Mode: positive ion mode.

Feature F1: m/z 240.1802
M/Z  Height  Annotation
89.0601  54  C4H9O2+
90.0634  6
107.0706  6  C4H11O3+
112.0370  10
128.0317  4
133.0858  37
142.9480  14
151.0963  5  C6H15O4+
153.0520  9
170.9138  6
177.1118  12  C8H17O4+
188.9247  8
193.9298  15
195.1226  100  C8H19O5+
196.1257  11
211.9403  6
224.0891  13
Assignment: [M+NH4]+ of C10H22O5; best candidate, uncertain: 3,6,9,12-Tetraoxatetradecan-1-ol, CCOCCOCCOCCOCCO. Likely class: Organooxygen compounds. tR 34 s.
Structure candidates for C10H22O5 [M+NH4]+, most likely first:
  3,6,9,12-Tetraoxatetradecan-1-ol, CCOCCOCCOCCOCCO 0.60
  none of these 0.40

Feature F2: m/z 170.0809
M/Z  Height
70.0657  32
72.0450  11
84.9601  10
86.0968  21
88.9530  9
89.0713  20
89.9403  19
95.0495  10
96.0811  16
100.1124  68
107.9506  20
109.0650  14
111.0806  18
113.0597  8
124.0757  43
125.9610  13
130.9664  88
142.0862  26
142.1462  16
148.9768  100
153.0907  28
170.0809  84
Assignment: Composition C8H12NO3+; not identified further. A better scan would help confirm this. Much of the strong signal is not assigned to this ion. tR 38 s.

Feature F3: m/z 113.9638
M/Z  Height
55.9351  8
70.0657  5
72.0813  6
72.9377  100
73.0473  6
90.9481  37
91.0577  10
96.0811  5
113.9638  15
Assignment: Reads as iron adduct ion (FeC2H4NO+). tR 26 s.

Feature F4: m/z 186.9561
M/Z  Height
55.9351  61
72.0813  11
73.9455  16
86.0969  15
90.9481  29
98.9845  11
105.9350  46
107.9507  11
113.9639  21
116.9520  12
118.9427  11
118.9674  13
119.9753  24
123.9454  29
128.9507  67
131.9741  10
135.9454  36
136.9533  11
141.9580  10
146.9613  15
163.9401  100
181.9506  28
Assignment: Likely inorganic or metal-containing ion. tR 29 s.

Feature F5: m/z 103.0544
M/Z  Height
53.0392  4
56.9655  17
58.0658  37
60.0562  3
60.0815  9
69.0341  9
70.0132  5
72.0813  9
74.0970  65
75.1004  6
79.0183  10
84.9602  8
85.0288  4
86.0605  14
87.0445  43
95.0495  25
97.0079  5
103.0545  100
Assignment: Best ion formula, uncertain: C8H7+. This spectrum alone may not be enough to confirm it. tR 31 s.

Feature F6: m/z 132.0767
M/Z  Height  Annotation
72.9377  11
74.0242  30  C2H4NO2+
86.0969  100
87.1002  7
88.0397  20  C3H6NO2+
90.0554  65  C3H8NO2+
113.9638  8
132.0767  40  C4H10N3O2+ precursor
Assignment: Composition C4H10N3O2+; not identified further. Likely class: Carboxylic acids and derivatives. tR 26 s.

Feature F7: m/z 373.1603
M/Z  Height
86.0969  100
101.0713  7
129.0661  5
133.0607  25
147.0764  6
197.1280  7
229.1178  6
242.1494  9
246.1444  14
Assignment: Low-mass fragments fit 147.0764 C5H11N2O3+, 101.0713 C4H9N2O+, 86.0969 C5H12N+. Ranked ion formulas (unconfirmed): C16H25N2O8+, score 0.23. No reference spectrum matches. tR 28 s.

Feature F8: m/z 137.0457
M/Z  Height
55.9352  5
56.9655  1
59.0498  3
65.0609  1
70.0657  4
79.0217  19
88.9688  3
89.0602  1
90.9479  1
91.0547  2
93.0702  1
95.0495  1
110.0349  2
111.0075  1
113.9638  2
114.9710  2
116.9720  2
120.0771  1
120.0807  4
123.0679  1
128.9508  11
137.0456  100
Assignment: Likely formula C5H4N4O ([M+H]+, ion C5H5N4O+). tR 28 s.

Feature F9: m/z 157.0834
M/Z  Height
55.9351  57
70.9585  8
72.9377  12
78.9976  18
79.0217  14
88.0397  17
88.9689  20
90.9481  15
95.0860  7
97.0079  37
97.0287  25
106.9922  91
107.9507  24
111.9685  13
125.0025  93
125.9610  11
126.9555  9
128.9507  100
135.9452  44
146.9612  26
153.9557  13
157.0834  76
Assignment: Best ion formula, uncertain: C6H14NaO3+. Another ion of the same compound would help confirm this. Much of the strong signal is not assigned to this ion. tR 38 s.

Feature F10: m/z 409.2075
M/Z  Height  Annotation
70.1035  5
84.0812  46  C5H10N+
87.8836  5
95.8566  5
99.8974  6
129.1022  100  C6H13N2O+
136.0753  8  C8H10NO+
184.1078  11  C8H14N3O2+
209.0917  24  C10H13N2O3+
211.9801  6
226.1183  45  C10H16N3O3+
227.1217  7
244.1286  14  C10H18N3O4+
244.9542  5
277.9263  6
280.3044  6
409.2075  12  C19H29N4O6+ precursor
Assignment: [M+H]+ of C19H28N4O6; probably Asp-Lys-Phe, NCCCCC(NC(=O)C(N)CC(=O)O)C(=O)NC(Cc1ccccc1)C(=O)O or a near isomer. Likely class: Polypeptides. tR 34 s.
Structure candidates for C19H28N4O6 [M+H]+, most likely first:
  Asp-Lys-Phe, NCCCCC(NC(=O)C(N)CC(=O)O)C(=O)NC(Cc1ccccc1)C(=O)O 0.71
  none of these 0.29

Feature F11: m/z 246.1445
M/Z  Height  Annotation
69.0705  21  C5H9+
86.0969  71  C5H12N+
87.0558  48  C3H7N2O+
98.0240  18  C4H4NO2+
110.0239  16  C5H4NO2+
124.0392  9  C6H6NO2+
124.0755  8  C7H10NO+
124.0869  44  C6H10N3+
132.1019  19  C6H14NO2+
141.1021  81  C7H13N2O+
143.1177  50  C7H15N2O+
144.1210  7
155.1178  11  C8H15N2O+
166.0861  91  C9H12NO2+
183.1128  8  C9H15N2O2+
187.1074  42  C8H15N2O3+
200.1390  32  C9H18N3O2+
212.0914  100
213.0947  14
224.9267  12
229.1178  40  C10H17N2O4+
246.1447  13  C10H20N3O4+ precursor
Assignment: Likely formula C10H19N3O4 ([M+H]+, ion C10H20N3O4+). Likely class: Carboxylic acids and derivatives. tR 31 s.
Structure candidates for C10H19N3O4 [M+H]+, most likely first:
  Asparaginyl-Isoleucine, CCC(C)C(NC(=O)C(N)CC(N)=O)C(=O)O 0.18
  Asn-Leu, CC(C)CC(NC(=O)C(N)CC(N)=O)C(=O)O 0.04
  none of these 0.78

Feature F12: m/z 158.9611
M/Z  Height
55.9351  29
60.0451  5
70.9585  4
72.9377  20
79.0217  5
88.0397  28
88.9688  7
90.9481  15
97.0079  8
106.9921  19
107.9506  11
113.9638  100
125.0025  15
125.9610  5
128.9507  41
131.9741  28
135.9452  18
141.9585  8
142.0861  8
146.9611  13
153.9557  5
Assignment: Likely inorganic or metal-containing ion. tR 25 s.

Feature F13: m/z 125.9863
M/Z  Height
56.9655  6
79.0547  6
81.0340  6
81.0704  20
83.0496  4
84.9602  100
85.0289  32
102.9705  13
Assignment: Reads as calcium adduct ion (CaC3H4NO2+). tR 38 s.

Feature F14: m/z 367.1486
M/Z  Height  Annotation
83.0497  8  C5H7O+
85.0290  9  C4H5O2+
120.0809  100  C8H10N+
121.0839  8
130.0649  10  C9H8N+
136.0755  64  C8H10NO+
141.0657  16  C6H9N2O2+
144.0809  15  C10H10N+
156.0805  17  C11H10N+
165.0541  8  C9H9O3+
166.0861  65  C9H12NO2+
171.0649  12  C8H11O4+
182.0812  20  C9H12NO3+
188.0701  14  C11H10NO2+
202.0856  10  C12H12NO2+
213.1231  11  C10H17N2O3+
222.0434  13
223.8562  7
229.0969  21  C13H13N2O2+
230.0808  33  C13H12NO3+
239.1017  11
247.1072  30  C13H15N2O3+
Assignment: Likely formula C17H22N2O7 ([M+H]+, ion C17H23N2O7+). tR 31 s.
Structure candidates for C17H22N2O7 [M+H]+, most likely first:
  Tryptophan 2-C-mannoside, NC(Cc1c(C2OC(CO)C(O)C(O)C2O)[nH]c2ccccc12)C(=O)O 0.28
  1-beta-D-Glucopyranosyl-L-tryptophan, NC(Cc1cn(C2OC(CO)C(O)C(O)C2O)c2ccccc12)C(=O)O 0.07
  none of these 0.65

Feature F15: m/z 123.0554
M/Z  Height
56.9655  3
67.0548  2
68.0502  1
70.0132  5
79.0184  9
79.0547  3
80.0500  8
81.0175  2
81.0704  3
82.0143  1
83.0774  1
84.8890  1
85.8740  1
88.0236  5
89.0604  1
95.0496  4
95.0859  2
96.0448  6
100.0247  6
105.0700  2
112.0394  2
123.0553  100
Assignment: [M+H]+ of C6H6N2O; best candidate, uncertain: Nicotinamide, NC(=O)c1cccnc1. tR 29 s.

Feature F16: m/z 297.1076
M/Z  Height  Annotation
85.0401  10  C3H5N2O+
88.0396  13  C3H6NO2+
120.0807  6  C8H10N+
136.0755  21  C8H10NO+
137.0789  4
152.0570  13
165.0545  24  C9H9O3+
166.0721  100  C5H12NO5+
182.0811  30  C9H12NO3+
216.0652  8  C12H10NO3+
234.1128  6
237.0871  4  C11H13N2O4+
251.1023  14  C12H15N2O4+
252.1707  6
262.0717  5  C13H12NO5+
280.1171  12
Assignment: Tentatively Aspartyltyrosine, NC(CC(=O)O)C(=O)NC(Cc1ccc(O)cc1)C(=O)O or a related isomer (C13H16N2O6, [M+H]+). Likely class: Carboxylic acids and derivatives. tR 30 s.
Structure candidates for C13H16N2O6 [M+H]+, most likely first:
  Aspartyltyrosine, NC(CC(=O)O)C(=O)NC(Cc1ccc(O)cc1)C(=O)O 0.60
  NC(CC(=O)NC(Cc1ccc(O)cc1)C(=O)O)C(=O)O 0.08
  none of these 0.32

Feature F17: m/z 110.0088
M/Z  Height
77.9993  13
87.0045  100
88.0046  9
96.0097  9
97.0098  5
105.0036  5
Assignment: Reads as magnesium adduct ion (MgC3H4NO2+). tR 34 s.

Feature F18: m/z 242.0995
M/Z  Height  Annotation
57.9703  2
62.0837  2
83.0608  3
86.0968  6  C5H12N+
90.0373  2
98.9844  11
99.0443  3  C5H7O2+
109.0285  9  C6H5O2+
112.0369  9  C3H7NNaO2+
126.1419  2
127.0388  4  C6H7O3+
143.9390  2
153.0520  7  C6H10NaO3+
172.1033  2
172.9518  2
175.8942  2
193.8554  2
196.9326  4
215.8634  2
219.9480  2
224.0888  9  C9H15NNaO4+
242.0994  100  C9H17NNaO5+ precursor
Assignment: [M+Na]+ of C9H17NO5, probably pantothenic acid, CC(C)(CO)C(O)C(=O)NCCC(=O)O. tR 37 s.
Structure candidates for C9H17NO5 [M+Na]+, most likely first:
  pantothenic acid, CC(C)(CO)C(O)C(=O)NCCC(=O)O 0.76
  none of these 0.24

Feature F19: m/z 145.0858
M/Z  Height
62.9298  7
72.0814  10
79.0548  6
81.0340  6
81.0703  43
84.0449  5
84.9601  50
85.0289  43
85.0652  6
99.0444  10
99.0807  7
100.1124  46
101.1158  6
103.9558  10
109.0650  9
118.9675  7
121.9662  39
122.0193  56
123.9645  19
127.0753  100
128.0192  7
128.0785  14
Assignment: Composition C7H13O3+; not identified further. A better scan would help confirm this. Much of the strong signal is not assigned to this ion. tR 39 s.

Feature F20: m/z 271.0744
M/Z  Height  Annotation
70.0657  18  C4H8N+
84.0812  10  C5H10N+
86.0969  5  C5H12N+
127.0867  10  C6H11N2O+
134.0600  8  C8H8NO+
150.0549  13  C8H8NO2+
152.0704  100  C8H10NO2+
153.0738  6
157.9896  7
163.0861  5  C9H11N2O+
168.1382  6
175.0864  5  C10H11N2O+
176.0943  23  C10H12N2O+•
203.9950  5
214.1438  4
219.0757  15
227.0843  17  C10H15N2O2S+
237.0868  9  C11H13N2O4+
271.0743  44  C11H15N2O4S+ precursor
Assignment: Likely formula C11H14N2O4S ([M+H]+, ion C11H15N2O4S+). tR 28 s.
Structure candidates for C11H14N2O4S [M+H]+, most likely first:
  Cc1ncc(CO)c(C2NC(C(=O)O)CS2)c1O 0.23
  Cc1ncc(CO)c(C=NC(CS)C(=O)O)c1O (in silico) 0.04
  none of these 0.73

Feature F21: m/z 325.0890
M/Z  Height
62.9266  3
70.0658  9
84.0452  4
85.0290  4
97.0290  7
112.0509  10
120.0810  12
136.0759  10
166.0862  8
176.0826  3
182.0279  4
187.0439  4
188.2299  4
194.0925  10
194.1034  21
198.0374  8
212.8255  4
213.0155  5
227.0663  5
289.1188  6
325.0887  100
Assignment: Low-mass fragments fit 136.0759 C8H10NO+, 120.0810 C8H10N+, 112.0509 C4H6N3O+, 97.0290 C5H5O2+. No formula scored well. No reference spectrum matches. tR 30 s.

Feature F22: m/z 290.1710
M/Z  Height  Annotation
60.0451  9  C2H6NO+
85.0289  7  C4H5O2+
86.0969  58  C5H12N+
87.0557  11  C3H7N2O+
173.1282  100  C8H17N2O2+
174.1315  11
177.0867  9  C6H13N2O4+
201.1230  19  C9H17N2O3+
250.8798  9
268.8905  21
Assignment: Likely formula C12H23N3O5 ([M+H]+, ion C12H24N3O5+). tR 35 s.

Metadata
Species: Homo sapiens
Instrument: Q Exactive
Study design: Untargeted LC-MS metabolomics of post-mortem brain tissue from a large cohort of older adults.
This injection: material: brain tissue
Project: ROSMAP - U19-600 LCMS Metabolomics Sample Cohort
Keywords: brain
